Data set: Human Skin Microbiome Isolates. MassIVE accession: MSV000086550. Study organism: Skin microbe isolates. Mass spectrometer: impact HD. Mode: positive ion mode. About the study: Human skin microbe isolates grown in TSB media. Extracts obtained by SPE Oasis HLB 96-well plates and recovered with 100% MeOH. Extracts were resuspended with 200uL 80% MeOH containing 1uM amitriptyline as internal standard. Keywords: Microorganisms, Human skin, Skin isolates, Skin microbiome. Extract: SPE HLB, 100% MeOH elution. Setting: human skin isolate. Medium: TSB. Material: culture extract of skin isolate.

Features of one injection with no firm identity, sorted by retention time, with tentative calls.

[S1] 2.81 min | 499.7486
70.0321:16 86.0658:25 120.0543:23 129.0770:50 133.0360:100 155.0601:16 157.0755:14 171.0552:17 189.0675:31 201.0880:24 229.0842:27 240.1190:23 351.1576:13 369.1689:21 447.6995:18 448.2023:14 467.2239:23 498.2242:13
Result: By mass alone: 157.0755 C10H9N2+.

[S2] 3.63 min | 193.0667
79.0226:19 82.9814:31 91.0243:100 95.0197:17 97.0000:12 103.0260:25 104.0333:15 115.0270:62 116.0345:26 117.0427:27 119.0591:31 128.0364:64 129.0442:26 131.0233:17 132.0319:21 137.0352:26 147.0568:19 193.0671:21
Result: No confident match or formula.

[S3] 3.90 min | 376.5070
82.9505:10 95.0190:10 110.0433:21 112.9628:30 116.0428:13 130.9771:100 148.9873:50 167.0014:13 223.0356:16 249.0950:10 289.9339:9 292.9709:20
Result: Likely inorganic or metal-containing ion.

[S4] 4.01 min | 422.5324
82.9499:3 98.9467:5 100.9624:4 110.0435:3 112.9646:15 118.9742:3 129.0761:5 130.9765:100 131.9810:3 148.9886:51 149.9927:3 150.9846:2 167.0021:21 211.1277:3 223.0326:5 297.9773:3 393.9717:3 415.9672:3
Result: Likely inorganic or metal-containing ion.

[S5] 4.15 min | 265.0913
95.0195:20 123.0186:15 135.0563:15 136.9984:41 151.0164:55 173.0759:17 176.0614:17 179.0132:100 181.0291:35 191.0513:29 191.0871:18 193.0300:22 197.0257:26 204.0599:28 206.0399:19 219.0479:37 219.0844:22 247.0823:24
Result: Mass differences fit CH2O2 to 219.0844, C2H6O to 219.0479. By mass alone: 123.0186 C5H3N2O2+.

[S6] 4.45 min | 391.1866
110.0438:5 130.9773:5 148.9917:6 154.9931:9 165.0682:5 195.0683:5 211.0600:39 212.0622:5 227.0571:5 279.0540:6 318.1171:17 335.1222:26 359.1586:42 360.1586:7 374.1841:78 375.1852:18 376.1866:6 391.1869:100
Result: Mass differences fit CH4O to 359.1586, C4H8 to 335.1222.

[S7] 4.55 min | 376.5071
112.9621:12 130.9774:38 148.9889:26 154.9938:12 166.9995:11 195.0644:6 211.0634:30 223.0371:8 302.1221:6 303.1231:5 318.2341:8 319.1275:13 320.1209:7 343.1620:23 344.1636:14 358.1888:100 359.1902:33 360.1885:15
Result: Likely inorganic or metal-containing ion. This scan alone may not settle the call.

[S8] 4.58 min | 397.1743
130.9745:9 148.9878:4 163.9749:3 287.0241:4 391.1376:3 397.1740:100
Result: Ion formula probably C20H26N2NaO5+. This scan alone may not settle the call.

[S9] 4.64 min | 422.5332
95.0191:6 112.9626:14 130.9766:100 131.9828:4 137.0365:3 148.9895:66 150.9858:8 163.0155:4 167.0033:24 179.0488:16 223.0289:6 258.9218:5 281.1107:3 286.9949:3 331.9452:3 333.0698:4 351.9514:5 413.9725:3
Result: Likely inorganic or metal-containing ion.

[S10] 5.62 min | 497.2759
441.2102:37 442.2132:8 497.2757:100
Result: Ion formula probably C26H34N8NaO+. This scan alone may not settle the call.

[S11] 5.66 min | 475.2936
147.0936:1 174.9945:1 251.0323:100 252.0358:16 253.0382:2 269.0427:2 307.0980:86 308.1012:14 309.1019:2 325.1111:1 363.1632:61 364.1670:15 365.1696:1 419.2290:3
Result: Ion formula probably C26H35N8O+. This ion alone may not settle the call. Some main peaks are unassigned, so the spectrum may be mixed.

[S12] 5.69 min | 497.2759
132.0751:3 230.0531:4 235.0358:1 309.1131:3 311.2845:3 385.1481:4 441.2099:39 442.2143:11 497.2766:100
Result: Ion formula probably C26H34N8NaO+. This scan alone may not settle the call.

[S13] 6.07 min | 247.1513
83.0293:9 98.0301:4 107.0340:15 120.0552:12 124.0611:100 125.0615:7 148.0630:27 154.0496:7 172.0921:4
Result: Unassigned.

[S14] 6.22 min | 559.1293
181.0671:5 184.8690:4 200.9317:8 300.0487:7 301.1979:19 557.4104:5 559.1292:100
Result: Ion formula probably C26H25ClN6NaO3S+. This scan alone may not settle the call.

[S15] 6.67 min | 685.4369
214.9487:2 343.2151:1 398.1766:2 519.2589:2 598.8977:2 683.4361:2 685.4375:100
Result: Ion formula probably C42H63NaO4P+. This scan alone may not settle the call.
